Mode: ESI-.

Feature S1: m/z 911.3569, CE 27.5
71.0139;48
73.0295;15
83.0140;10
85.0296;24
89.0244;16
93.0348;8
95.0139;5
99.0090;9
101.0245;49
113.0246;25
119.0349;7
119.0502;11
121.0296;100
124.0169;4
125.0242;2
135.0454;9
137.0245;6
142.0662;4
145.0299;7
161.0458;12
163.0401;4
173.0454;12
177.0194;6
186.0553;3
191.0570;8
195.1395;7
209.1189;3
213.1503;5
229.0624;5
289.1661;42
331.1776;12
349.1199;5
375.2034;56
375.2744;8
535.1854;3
Low-mass fragments fit 161.0458 C6H9O5-, 113.0246 C5H5O3-, 101.0245 C4H5O3-, 99.0090 C4H3O3-, 95.0139 C5H3O2-, 93.0348 C6H5O-, 89.0244 C3H5O3-, 85.0296 C4H5O2-, 83.0140 C4H3O2-, 73.0295 C3H5O2-, 71.0139 C3H3O2-. Commonly read as 113.0246 (hexuronic acid or hexose fragment), 89.0244 (lactate), though other structures fit.

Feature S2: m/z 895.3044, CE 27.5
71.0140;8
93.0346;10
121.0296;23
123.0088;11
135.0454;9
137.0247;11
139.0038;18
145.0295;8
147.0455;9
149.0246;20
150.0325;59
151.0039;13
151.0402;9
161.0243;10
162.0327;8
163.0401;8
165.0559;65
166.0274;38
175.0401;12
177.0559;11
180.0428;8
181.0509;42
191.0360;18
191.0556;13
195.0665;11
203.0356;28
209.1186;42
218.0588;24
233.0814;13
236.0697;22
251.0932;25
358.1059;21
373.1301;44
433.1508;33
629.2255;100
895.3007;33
Low-mass fragments fit 93.0346 C6H5O-, 71.0140 C3H3O2-.

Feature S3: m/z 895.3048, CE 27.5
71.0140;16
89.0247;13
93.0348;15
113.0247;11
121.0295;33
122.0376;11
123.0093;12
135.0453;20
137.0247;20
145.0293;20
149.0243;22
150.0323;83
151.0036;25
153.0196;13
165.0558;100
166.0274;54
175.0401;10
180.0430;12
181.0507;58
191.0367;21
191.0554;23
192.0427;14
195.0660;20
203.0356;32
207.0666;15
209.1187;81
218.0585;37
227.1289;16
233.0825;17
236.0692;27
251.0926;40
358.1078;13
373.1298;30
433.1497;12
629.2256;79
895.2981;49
Low-mass fragments fit 113.0247 C5H5O3-, 93.0348 C6H5O-, 89.0247 C3H5O3-, 71.0140 C3H3O2-. Commonly read as 93.0348 (phenolate), though other structures fit.

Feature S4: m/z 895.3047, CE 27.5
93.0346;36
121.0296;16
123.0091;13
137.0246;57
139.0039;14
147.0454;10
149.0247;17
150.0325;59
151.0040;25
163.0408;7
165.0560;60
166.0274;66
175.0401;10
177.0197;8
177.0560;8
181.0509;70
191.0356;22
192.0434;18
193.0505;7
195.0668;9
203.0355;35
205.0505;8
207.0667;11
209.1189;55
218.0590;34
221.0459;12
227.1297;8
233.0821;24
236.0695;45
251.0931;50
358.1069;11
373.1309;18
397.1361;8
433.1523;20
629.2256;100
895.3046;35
Low-mass fragments fit 93.0346 C6H5O-. Commonly read as 93.0346 (phenolate), though other structures fit.

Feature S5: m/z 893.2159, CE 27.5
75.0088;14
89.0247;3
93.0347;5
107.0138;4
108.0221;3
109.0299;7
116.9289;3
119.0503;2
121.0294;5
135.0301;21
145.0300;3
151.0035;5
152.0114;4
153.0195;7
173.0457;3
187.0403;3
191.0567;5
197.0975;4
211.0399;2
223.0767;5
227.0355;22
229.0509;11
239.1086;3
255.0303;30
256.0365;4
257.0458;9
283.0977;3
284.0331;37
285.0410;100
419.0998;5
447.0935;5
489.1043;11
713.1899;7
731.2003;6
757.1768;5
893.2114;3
Ion formula probably C43H41O21-.
Peaks: m/z 893.2114 C43H41O21- precursor; m/z 757.1768 C39H33O16- (loss of C4H8O5); m/z 731.2003 C38H35O15- (loss of C5H6O6); m/z 713.1899 C38H33O14- (loss of C5H8O7); m/z 489.1043 C23H21O12-; m/z 447.0935 C21H19O11-; m/z 419.0998 C20H19O10-; m/z 285.0410 C15H9O6-; m/z 284.0331 C15H8O6-•; m/z 257.0458 C14H9O5-; m/z 229.0509 C13H9O4-; m/z 227.0355 C13H7O4-; m/z 223.0767 C15H11O2-; m/z 197.0975 C14H13O-; m/z 191.0567 C7H11O6-; m/z 153.0195 C7H5O4-; m/z 135.0301 C4H7O5-; m/z 121.0294 C7H5O2-; m/z 109.0299 C6H5O2-; m/z 93.0347 C6H5O-; m/z 75.0088 C2H3O3-

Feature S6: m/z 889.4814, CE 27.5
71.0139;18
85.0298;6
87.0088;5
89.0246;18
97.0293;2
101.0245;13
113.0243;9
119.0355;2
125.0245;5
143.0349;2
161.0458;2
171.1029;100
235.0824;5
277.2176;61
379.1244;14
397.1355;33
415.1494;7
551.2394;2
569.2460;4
Ion formula probably C44H73O18-.
Peaks: m/z 569.2460 C24H41O15-; m/z 415.1494 C33H19-; m/z 397.1355 C15H25O12-; m/z 379.1244 C15H23O11-; m/z 277.2176 C18H29O2-; m/z 235.0824 C9H15O7-; m/z 171.1029 C9H15O3-; m/z 125.0245 C6H5O3-; m/z 113.0243 C5H5O3-; m/z 101.0245 C4H5O3-; m/z 89.0246 C3H5O3-; m/z 87.0088 C3H3O3-; m/z 85.0298 C4H5O2-; m/z 71.0139 C3H3O2-

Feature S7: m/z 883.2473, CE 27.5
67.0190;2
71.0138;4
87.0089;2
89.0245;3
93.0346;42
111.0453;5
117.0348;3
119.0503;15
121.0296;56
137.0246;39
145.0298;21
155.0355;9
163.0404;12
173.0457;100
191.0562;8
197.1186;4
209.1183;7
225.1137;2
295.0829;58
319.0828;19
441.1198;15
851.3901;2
Low-mass fragments fit 173.0457 C7H9O5-, 155.0355 C7H7O4-, 111.0453 C6H7O2-, 93.0346 C6H5O-. Commonly read as 93.0346 (phenolate), though other structures fit.

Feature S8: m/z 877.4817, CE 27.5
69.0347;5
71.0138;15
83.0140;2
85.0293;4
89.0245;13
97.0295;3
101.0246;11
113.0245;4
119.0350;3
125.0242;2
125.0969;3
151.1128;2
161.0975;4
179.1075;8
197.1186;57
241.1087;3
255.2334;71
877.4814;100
Ion formula probably C43H73O18-.
Peaks: m/z 877.4814 C43H73O18- precursor; m/z 255.2334 C16H31O2-; m/z 241.1087 C12H17O5-; m/z 197.1186 C11H17O3-; m/z 179.1075 C11H15O2-; m/z 161.0975 C11H13O-; m/z 119.0350 C4H7O4-; m/z 113.0245 C5H5O3-; m/z 101.0246 C4H5O3-; m/z 97.0295 C5H5O2-; m/z 89.0245 C3H5O3-; m/z 85.0293 C4H5O2-; m/z 71.0138 C3H3O2-; m/z 69.0347 C4H5O-

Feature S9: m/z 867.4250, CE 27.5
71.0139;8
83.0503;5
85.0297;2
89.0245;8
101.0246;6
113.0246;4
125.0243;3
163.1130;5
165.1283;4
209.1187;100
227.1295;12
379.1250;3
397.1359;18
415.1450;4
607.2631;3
Low-mass fragments fit 101.0246 C4H5O3-, 89.0245 C3H5O3-, 71.0139 C3H3O2-.

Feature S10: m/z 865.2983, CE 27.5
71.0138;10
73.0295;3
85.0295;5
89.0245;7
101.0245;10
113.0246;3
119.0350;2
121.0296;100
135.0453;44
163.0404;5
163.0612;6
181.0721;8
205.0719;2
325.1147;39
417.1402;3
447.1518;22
Low-mass fragments fit 101.0245 C4H5O3-, 89.0245 C3H5O3-, 71.0138 C3H3O2-.

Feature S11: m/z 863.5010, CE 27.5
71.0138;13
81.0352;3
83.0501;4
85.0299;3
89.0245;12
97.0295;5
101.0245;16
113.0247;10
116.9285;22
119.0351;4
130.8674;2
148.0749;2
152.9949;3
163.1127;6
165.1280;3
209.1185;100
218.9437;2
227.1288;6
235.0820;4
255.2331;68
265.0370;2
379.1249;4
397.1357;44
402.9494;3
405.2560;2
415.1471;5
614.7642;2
Ion formula probably C43H75O17-.
Peaks: m/z 415.1471 C15H27O13-; m/z 397.1357 C15H25O12-; m/z 379.1249 C15H23O11-; m/z 255.2331 C16H31O2-; m/z 235.0820 C9H15O7-; m/z 227.1288 C12H19O4-; m/z 209.1185 C12H17O3-; m/z 163.1127 C11H15O-; m/z 113.0247 C5H5O3-; m/z 101.0245 C4H5O3-; m/z 97.0295 C5H5O2-; m/z 89.0245 C3H5O3-; m/z 83.0501 C5H7O-; m/z 71.0138 C3H3O2-

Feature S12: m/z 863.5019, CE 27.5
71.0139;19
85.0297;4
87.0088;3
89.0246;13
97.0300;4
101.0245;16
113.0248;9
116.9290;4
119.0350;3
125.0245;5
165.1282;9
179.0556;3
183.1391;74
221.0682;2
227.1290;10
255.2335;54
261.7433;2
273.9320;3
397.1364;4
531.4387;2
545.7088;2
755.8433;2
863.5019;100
Likely formula C43H76O17 ([M-H]-, ion C43H75O17-).
Peaks: m/z 863.5019 C43H75O17- precursor; m/z 397.1364 C15H25O12-; m/z 255.2335 C16H31O2-; m/z 227.1290 C12H19O4-; m/z 183.1391 C11H19O2-; m/z 179.0556 C6H11O6-; m/z 165.1282 C11H17O-; m/z 125.0245 C6H5O3-; m/z 119.0350 C4H7O4-; m/z 113.0248 C5H5O3-; m/z 101.0245 C4H5O3-; m/z 97.0300 C5H5O2-; m/z 89.0246 C3H5O3-; m/z 87.0088 C3H3O3-; m/z 85.0297 C4H5O2-; m/z 71.0139 C3H3O2-

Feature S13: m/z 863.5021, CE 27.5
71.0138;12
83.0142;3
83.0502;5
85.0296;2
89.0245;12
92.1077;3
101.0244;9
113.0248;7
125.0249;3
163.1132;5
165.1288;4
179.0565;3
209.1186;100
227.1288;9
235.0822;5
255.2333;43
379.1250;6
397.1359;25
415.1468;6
Ion formula probably C43H75O17-.
Peaks: m/z 415.1468 C15H27O13-; m/z 397.1359 C15H25O12-; m/z 379.1250 C15H23O11-; m/z 255.2333 C16H31O2-; m/z 235.0822 C9H15O7-; m/z 227.1288 C12H19O4-; m/z 209.1186 C12H17O3-; m/z 163.1132 C11H15O-; m/z 113.0248 C5H5O3-; m/z 101.0244 C4H5O3-; m/z 89.0245 C3H5O3-; m/z 83.0502 C5H7O-; m/z 71.0138 C3H3O2-

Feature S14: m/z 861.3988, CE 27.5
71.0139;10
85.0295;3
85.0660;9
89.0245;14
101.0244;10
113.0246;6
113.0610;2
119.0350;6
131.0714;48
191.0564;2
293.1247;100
Low-mass fragments fit 131.0714 C6H11O3-, 113.0246 C5H5O3-, 101.0244 C4H5O3-, 89.0245 C3H5O3-, 85.0660 C5H9O-, 71.0139 C3H3O2-.

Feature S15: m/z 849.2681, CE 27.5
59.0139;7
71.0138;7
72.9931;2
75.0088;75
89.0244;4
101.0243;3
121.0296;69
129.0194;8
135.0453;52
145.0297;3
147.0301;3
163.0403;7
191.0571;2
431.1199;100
Low-mass fragments fit 129.0194 C5H5O4-, 75.0088 C2H3O3-, 71.0138 C3H3O2-, 59.0139 C2H3O2-.

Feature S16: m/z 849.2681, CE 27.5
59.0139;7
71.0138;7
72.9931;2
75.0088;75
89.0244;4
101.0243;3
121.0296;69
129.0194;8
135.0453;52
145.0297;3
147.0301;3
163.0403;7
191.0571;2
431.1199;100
Low-mass fragments fit 129.0194 C5H5O4-, 75.0088 C2H3O3-, 71.0138 C3H3O2-, 59.0139 C2H3O2-.

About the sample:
Species named by the depositors: Prunus persica
Acquired on: Q Exactive
Title: Reference metabolome of Prunus persica, several tissues, redundant spectra removed
